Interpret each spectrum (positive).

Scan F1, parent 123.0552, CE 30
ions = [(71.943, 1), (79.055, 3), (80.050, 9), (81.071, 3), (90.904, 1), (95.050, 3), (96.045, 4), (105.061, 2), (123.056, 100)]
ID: [M+H]+ of C6H6N2O; probably Nicotinamide, NC(=O)c1cccnc1 or a near isomer. Likely class: Pyridines and derivatives. Confidence 0.72. RT 3.9 min.
Annotated peaks: 80.050: C5H6N+ (HNCO lost); 96.045: C5H6NO+ (HCN lost); 123.056: C6H7N2O+ (precursor)
Possible structures for C6H6N2O [M+H]+ (probability): Nicotinamide, NC(=O)c1cccnc1 (44%); Isonicotinamide, NC(=O)c1ccncc1 (5%); none of these (51%)

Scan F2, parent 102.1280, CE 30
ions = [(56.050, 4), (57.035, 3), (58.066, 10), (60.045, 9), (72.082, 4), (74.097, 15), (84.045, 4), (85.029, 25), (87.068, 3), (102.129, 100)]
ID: C6H16N+; most likely C6H15N as [M+H]+. No structure assigned. RT 3.7 min.

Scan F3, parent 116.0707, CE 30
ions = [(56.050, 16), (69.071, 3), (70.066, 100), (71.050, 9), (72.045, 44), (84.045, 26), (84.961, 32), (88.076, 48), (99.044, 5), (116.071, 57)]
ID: C5H10NO2+; most likely C5H9NO2 as [M+H]+. No structure assigned. Confidence 0.77. RT 3.8 min.
Annotated peaks: 56.050: C3H6N+ (C2H4O2 lost); 70.066: C4H8N+ (CH2O2 lost); 71.050: C4H7O+ (CH3NO lost); 72.045: C3H6NO+ (C2H4O lost); 84.045: C4H6NO+ (CH4O lost); 88.076: C4H10NO+ (CO lost); 99.044: C5H7O2+ (NH3 lost); 116.071: C5H10NO2+ (precursor)

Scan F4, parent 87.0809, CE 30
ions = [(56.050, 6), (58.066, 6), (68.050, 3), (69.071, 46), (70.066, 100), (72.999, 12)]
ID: Neutral losses: H2O to 69.071. By mass alone: 56.050 C3H6N+. Formula: undetermined. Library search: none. RT 3.8 min.

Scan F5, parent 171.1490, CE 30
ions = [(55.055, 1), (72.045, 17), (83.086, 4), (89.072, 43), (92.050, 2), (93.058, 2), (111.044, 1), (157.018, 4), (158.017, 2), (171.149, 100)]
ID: Tentatively 3-Cyclohexyl-1,1-dimethylurea, CN(C)C(=O)NC1CCCCC1 (C9H18N2O, [M+H]+). Confidence 0.65. RT 3.9 min.
Annotated peaks: 72.045: C3H6NO+ (C6H13N lost); 83.086: C6H11+ (C3H8N2O lost); 89.072: C3H9N2O+ (C6H10 lost); 92.050: C6H6N+ (C3H13NO lost); 171.149: C9H19N2O+ (precursor)
Possible structures for C9H18N2O [M+H]+ (probability): 3-Cyclohexyl-1,1-dimethylurea, CN(C)C(=O)NC1CCCCC1 (65%); none of these (35%)

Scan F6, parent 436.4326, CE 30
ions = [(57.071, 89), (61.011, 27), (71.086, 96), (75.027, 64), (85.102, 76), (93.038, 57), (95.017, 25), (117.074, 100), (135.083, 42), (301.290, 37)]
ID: By mass alone: 85.102 C6H13+, 71.086 C5H11+. Formula: undetermined. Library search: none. RT 3.8 min.

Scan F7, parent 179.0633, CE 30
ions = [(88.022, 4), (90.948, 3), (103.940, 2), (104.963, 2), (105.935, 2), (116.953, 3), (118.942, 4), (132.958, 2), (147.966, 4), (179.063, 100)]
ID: Reads as inorganic or metal-containing ion. Confidence 0.80. RT 3.9 min.

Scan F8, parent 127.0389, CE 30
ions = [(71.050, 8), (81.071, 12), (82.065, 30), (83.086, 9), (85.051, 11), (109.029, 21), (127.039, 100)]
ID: Best ion formula, uncertain: C6H7O3+. RT 3.8 min.

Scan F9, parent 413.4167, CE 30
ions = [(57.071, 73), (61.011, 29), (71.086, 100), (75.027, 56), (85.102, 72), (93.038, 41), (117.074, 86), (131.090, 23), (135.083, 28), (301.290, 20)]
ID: By mass alone: 85.102 C6H13+, 71.086 C5H11+. Formula: undetermined. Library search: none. RT 3.9 min.

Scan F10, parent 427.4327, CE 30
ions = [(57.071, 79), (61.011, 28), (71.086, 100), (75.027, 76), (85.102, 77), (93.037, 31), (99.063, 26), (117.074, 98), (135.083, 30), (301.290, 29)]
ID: By mass alone: 85.102 C6H13+, 71.086 C5H11+. Formula: undetermined. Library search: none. RT 3.9 min.

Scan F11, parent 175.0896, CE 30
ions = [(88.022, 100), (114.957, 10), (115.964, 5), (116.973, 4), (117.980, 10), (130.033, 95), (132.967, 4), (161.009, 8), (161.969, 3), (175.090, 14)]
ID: C7H15N2OS+; most likely C7H14N2OS as [M+H]+. No structure assigned. Confidence 0.89. RT 3.9 min.
Annotated peaks: 88.022: C3H6NS+ (C4H9NO lost); 130.033: C5H8NOS+ (C2H7N lost); 175.090: C7H15N2OS+ (precursor)
Possible structures for C7H14N2OS [M+H]+ (probability): N,N-dimethylmorpholine-4-carbothioamide, CN(C)C(=S)N1CCOCC1 (37%); none of these (63%)

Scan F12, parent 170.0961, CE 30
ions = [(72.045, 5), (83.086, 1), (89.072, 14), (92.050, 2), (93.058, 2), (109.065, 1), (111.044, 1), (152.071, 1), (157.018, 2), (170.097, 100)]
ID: Composition C12H12N+; not identified further. RT 3.8 min.

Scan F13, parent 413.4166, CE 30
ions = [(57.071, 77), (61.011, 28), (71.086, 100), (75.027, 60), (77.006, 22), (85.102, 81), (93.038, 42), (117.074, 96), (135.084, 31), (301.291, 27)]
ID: By mass alone: 85.102 C6H13+. Formula: undetermined. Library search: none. RT 3.8 min.

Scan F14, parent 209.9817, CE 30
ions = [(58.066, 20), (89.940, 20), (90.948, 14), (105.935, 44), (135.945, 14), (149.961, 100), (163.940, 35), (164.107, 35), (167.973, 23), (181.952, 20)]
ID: Reads as inorganic or metal-containing ion. Confidence 0.80. RT 3.8 min.

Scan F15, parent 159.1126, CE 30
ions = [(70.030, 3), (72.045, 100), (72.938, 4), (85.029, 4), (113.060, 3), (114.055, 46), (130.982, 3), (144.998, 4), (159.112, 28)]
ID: [M+H]+ of C7H14N2O2; a weak lead is N,N-dimethylmorpholine-4-carboxamide, CN(C)C(=O)N1CCOCC1 or something close to it. Confidence 0.51. RT 3.9 min.
Annotated peaks: 72.045: C3H6NO+ (C4H9NO lost); 85.029: C4H5O2+ (C3H10N2 lost); 114.055: C5H8NO2+ (C2H7N lost); 159.112: C7H15N2O2+ (precursor)
Possible structures for C7H14N2O2 [M+H]+ (probability): N,N-dimethylmorpholine-4-carboxamide, CN(C)C(=O)N1CCOCC1 (40%); none of these (60%)

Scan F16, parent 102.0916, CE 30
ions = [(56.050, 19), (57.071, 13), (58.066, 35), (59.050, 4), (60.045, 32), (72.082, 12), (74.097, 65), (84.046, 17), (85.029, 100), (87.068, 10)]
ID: Composition C5H12NO+; not identified further. Confidence 0.93. RT 3.8 min.
Annotated peaks: 56.050: C3H6N+ (C2H6O lost); 57.071: C4H9+ (CH3NO lost); 58.066: C3H8N+ (C2H4O lost); 59.050: C3H7O+ (C2H5N lost); 60.045: C2H6NO+ (C3H6 lost); 72.082: C4H10N+ (CH2O lost); 74.097: C4H12N+ (CO lost)

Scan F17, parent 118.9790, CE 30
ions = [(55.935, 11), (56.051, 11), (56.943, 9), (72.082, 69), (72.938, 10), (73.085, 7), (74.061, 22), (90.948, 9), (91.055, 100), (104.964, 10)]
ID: Reads as inorganic or metal-containing ion. This scan alone may not settle the call. Confidence 0.78. RT 3.8 min.

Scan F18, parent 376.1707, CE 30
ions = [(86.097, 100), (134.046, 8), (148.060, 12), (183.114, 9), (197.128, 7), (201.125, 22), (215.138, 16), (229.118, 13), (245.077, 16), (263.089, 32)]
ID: [M+H]+ of C15H25N3O8; a weak lead is Ile-Asp-Glu, CCC(C)C(N)C(=O)NC(CC(=O)O)C(=O)NC(CCC(=O)O)C(=O)O or something close to it. Likely class: Polypeptides. Confidence 0.52. RT 3.9 min.
Annotated peaks: 86.097: C5H12N+; 134.046: C4H8NO4+; 183.114: C9H15N2O2+; 229.118: C10H17N2O4+; 245.077: C9H13N2O6+; 263.089: C9H15N2O7+
Possible structures for C15H25N3O8 [M+H]+ (probability): Ile-Asp-Glu, CCC(C)C(N)C(=O)NC(CC(=O)O)C(=O)NC(CCC(=O)O)C(=O)O (38%); Leu-Asp-Glu, CC(C)CC(N)C(=O)NC(CC(=O)O)C(=O)NC(CCC(=O)O)C(=O)O (5%); none of these (57%)

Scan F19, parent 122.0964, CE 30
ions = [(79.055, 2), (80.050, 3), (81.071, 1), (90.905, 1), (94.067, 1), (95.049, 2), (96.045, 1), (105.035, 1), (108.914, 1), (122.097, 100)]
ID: Composition C8H12N+; not identified further. RT 3.8 min.

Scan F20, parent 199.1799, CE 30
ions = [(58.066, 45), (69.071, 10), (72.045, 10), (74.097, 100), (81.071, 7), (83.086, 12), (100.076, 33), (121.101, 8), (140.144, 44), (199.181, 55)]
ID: Best ion formula, uncertain: C11H23N2O+. Confidence 0.82. RT 3.9 min.
Annotated peaks: 58.066: C3H8N+; 69.071: C5H9+; 72.045: C3H6NO+; 74.097: C4H12N+; 81.071: C6H9+; 83.086: C6H11+; 100.076: C5H10NO+ (C6H13N lost); 121.101: C9H13+ (C2H10N2O lost); 140.144: C9H18N+ (C2H5NO lost); 199.181: C11H23N2O+ (precursor)

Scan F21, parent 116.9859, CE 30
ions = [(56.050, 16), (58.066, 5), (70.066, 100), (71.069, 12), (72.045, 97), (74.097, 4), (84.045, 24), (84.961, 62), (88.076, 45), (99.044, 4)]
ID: Neutral losses: CH4O to 84.961. Formula: undetermined. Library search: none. RT 3.8 min.

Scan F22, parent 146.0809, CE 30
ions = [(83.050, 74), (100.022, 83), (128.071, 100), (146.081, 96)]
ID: C6H12NO3+; most likely C6H11NO3 as [M+H]+. No structure assigned. Confidence 0.72. RT 3.8 min.
Annotated peaks: 83.050: C5H7O+ (CH5NO2 lost); 128.071: C6H10NO2+ (H2O lost); 146.081: C6H12NO3+ (precursor)
Possible structures for C6H11NO3 [M+H]+ (probability): adipamic acid, NC(=O)CCCCC(=O)O (14%); 2-(2-aminoethyl)-4-oxobutanoic acid, NCCC(CC=O)C(=O)O (4%); none of these (82%)

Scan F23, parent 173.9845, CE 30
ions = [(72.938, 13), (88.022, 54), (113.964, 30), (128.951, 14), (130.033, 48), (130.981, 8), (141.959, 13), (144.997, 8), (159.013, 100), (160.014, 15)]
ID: Reads as inorganic or metal-containing ion. Confidence 0.80. RT 3.9 min.

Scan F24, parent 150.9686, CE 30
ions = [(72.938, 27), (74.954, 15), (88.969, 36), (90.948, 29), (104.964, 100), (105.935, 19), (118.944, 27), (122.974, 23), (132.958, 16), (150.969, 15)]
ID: Reads as inorganic or metal-containing ion. Confidence 0.80. RT 3.8 min.

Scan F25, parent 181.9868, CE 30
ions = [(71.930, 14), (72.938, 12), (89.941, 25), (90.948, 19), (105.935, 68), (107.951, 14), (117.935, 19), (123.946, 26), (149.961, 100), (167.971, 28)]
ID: Reads as inorganic or metal-containing ion. Confidence 0.80. RT 3.8 min.

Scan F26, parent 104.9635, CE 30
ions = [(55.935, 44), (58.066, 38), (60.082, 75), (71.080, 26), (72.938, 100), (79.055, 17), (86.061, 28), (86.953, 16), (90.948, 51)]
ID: Reads as iron adduct ion (FeCH5O2+). Confidence 0.97. RT 3.8 min.

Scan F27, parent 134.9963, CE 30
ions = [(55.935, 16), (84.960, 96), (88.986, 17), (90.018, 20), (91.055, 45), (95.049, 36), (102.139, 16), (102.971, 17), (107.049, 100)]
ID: Neutral losses: CH4O to 102.971. Formula: undetermined. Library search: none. RT 3.8 min.

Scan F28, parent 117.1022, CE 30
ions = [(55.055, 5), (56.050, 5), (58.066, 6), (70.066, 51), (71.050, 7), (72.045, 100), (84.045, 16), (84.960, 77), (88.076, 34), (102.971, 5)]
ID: C5H13N2O+; most likely C5H12N2O as [M+H]+. No structure assigned. Confidence 0.90. The spectrum may be mixed. RT 3.9 min.
Annotated peaks: 55.055: C4H7+ (CH6N2O lost); 56.050: C3H6N+ (C2H7NO lost); 58.066: C3H8N+ (C2H5NO lost); 70.066: C4H8N+ (CH5NO lost); 71.050: C4H7O+ (CH6N2 lost); 72.045: C3H6NO+ (C2H7N lost); 88.076: C4H10NO+ (CH3N lost)
Possible structures for C5H12N2O [M+H]+ (probability): Tetramethylurea, CN(C)C(=O)N(C)C (39%); none of these (61%)

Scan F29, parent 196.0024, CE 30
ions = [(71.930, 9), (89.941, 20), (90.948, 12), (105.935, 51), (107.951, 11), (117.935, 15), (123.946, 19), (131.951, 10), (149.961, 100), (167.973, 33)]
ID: Reads as inorganic or metal-containing ion. Confidence 0.80. RT 4.0 min.

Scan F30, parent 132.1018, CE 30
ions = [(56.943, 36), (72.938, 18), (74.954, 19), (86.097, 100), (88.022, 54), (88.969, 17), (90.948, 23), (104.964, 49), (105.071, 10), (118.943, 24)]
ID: Composition C6H14NO2+; not identified further. Some main peaks are unassigned, so the spectrum may be mixed. RT 3.9 min.

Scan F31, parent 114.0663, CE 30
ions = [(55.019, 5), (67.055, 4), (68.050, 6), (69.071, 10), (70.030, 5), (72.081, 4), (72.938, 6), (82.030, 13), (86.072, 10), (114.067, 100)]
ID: Best ion formula, uncertain: C4H8N3O+. RT 3.8 min.

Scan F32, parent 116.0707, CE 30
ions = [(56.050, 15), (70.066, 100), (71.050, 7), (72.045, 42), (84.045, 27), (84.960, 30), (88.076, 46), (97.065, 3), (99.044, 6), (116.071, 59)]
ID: C5H10NO2+; most likely C5H9NO2 as [M+H]+. No structure assigned. Confidence 0.77. RT 4.0 min.
Annotated peaks: 56.050: C3H6N+ (C2H4O2 lost); 70.066: C4H8N+ (CH2O2 lost); 71.050: C4H7O+ (CH3NO lost); 72.045: C3H6NO+ (C2H4O lost); 84.045: C4H6NO+ (CH4O lost); 88.076: C4H10NO+ (CO lost); 99.044: C5H7O2+ (NH3 lost); 116.071: C5H10NO2+ (precursor)

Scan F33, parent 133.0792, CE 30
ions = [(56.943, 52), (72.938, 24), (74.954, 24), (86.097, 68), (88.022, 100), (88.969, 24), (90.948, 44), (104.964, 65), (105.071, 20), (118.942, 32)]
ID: Best ion formula, uncertain: C5H13N2S+. Some main peaks are unassigned, so the spectrum may be mixed. The spectrum may be mixed. RT 3.8 min.

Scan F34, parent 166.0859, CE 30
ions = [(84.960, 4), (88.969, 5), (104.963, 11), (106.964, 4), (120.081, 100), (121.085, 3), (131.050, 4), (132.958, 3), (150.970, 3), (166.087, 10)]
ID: Likely Phenylalanine, NC(Cc1ccccc1)C(=O)O (C9H11NO2, [M+H]+). Likely class: Carboxylic acids and derivatives. Confidence 0.88. RT 3.9 min.
Annotated peaks: 120.081: C8H10N+ phenylalanine immonium; 131.050: C9H7O+ (H2O + NH3 lost); 166.087: C9H12NO2+ (precursor)
Possible structures for C9H11NO2 [M+H]+ (probability): Phenylalanine, NC(Cc1ccccc1)C(=O)O (88%); none of these (12%)

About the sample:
Organism: Homo sapiens
MS platform: Agilent 6545 QTOF
Sample metadata: extract: 80% methanol; strain: MDA-MB-231; genotype: KDM2B knockdown (shKDM2B); material: breast cancer cells; chromatography: Reversed phase; Agilent InfityLab Poroshell 120 SB-C18 (100 x 2.1mm, 2.7um)
Project: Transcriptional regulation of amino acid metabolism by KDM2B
